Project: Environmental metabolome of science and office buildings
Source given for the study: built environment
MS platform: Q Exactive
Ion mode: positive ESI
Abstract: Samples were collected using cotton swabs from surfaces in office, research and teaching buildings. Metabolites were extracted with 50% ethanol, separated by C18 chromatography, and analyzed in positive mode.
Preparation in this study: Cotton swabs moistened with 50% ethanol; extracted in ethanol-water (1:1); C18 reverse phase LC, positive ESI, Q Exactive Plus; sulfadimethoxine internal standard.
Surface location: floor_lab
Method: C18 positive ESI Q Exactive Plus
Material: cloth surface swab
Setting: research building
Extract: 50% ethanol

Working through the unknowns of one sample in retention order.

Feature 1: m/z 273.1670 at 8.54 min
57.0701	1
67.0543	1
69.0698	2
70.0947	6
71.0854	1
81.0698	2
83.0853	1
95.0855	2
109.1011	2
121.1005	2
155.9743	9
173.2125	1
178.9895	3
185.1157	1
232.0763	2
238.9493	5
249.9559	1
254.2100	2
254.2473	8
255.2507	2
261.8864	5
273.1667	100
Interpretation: By mass alone: 109.1011 C8H13+, 95.0855 C7H11+, 69.0698 C5H9+.

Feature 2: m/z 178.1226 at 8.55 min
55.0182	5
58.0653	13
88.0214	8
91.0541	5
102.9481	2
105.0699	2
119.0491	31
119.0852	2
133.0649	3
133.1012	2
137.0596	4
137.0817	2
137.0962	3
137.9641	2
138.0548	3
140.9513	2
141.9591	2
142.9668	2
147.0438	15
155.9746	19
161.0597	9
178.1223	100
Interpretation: Neutral losses: C3H9N to 119.0491. The ion is C11H16NO+.

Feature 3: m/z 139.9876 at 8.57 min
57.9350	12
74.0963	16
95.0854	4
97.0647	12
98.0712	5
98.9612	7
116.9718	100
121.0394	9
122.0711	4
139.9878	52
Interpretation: Reads as inorganic or metal-containing ion. This scan alone may not settle the call. Estimated probability 0.78.

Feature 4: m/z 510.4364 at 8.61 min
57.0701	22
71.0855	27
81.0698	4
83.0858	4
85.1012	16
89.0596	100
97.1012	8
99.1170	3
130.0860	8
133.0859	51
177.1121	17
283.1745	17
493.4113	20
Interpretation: Tentatively CCCCCCCCCCCCCCCOCCOCCOCCOCCOCCOCCO or a related isomer (C27H56O7, [M+NH4]+). Estimated probability 0.57.
Ranked candidates for C27H56O7 [M+NH4]+: 0.57 CCCCCCCCCCCCCCCOCCOCCOCCOCCOCCOCCO; 0.43 not listed

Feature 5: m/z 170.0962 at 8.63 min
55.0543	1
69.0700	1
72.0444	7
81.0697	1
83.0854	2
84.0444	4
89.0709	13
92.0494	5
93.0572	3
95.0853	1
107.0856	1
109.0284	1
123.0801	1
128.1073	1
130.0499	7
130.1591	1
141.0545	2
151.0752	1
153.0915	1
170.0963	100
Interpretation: Neutral losses: C6H6 to 92.0494. The ion is C12H12N+.

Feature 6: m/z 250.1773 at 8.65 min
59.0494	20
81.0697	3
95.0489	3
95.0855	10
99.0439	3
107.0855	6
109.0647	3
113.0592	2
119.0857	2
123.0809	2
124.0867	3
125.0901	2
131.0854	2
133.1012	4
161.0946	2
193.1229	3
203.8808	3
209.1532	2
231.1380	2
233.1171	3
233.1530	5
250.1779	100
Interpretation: C13H25NNaO2+; most likely C13H25NO2 as [M+Na]+. No structure assigned. Another ion of the same compound would help confirm this. Estimated probability 0.77.

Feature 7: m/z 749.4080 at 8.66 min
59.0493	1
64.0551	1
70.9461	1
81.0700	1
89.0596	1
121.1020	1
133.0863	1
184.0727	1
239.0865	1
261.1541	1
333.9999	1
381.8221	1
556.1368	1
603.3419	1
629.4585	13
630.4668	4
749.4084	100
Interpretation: By mass alone: 133.0863 C6H13O3+, 89.0596 C4H9O2+, 59.0493 C3H7O+.

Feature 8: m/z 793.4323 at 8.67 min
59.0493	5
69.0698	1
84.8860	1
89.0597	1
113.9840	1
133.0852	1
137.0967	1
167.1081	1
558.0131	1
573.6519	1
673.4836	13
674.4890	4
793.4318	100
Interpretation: By mass alone: 89.0597 C4H9O2+, 69.0698 C5H9+, 59.0493 C3H7O+.

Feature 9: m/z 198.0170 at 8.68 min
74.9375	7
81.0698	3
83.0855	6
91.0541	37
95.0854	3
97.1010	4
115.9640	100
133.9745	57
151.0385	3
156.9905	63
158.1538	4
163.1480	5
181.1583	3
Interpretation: No confident match or formula.

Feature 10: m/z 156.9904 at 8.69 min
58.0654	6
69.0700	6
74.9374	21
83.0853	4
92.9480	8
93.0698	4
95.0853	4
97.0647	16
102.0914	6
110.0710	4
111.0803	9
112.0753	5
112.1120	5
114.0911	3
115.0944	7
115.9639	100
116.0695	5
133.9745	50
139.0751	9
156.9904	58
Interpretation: Reads as inorganic or metal-containing ion. This scan alone may not settle the call. Estimated probability 0.78.

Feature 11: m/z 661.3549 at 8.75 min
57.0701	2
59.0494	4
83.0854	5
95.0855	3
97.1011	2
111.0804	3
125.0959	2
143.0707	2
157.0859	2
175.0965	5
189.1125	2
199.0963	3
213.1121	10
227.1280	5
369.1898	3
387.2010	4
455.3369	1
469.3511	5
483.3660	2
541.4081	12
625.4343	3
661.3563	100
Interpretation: By mass alone: 111.0804 C7H11O+, 83.0854 C6H11+, 59.0494 C3H7O+.

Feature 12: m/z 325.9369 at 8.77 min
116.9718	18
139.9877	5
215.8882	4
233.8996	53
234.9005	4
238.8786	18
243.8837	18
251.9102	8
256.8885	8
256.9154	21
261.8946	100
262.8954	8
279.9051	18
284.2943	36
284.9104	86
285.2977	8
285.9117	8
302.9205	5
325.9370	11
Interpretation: Reads as inorganic or metal-containing ion. Estimated probability 0.80.

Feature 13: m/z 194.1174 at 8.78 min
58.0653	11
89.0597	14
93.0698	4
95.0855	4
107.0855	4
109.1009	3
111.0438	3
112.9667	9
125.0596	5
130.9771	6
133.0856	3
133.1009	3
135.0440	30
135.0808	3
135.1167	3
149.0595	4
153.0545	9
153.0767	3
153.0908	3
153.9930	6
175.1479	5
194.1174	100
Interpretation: Neutral losses: C2H7N to 149.0595, C3H9N to 135.0440. C11H16NO2+; most likely C11H15NO2 as [M+H]+. No structure assigned. Estimated probability 0.82.

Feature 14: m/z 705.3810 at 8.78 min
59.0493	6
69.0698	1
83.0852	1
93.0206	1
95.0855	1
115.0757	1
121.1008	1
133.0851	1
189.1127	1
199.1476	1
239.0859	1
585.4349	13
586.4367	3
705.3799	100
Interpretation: By mass alone: 121.1008 C9H13+, 95.0855 C7H11+, 59.0493 C3H7O+.

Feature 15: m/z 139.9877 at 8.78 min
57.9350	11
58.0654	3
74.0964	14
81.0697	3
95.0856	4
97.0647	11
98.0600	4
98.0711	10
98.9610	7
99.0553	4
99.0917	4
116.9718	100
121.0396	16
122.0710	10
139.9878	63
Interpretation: Reads as inorganic or metal-containing ion. This scan alone may not settle the call. Estimated probability 0.78.
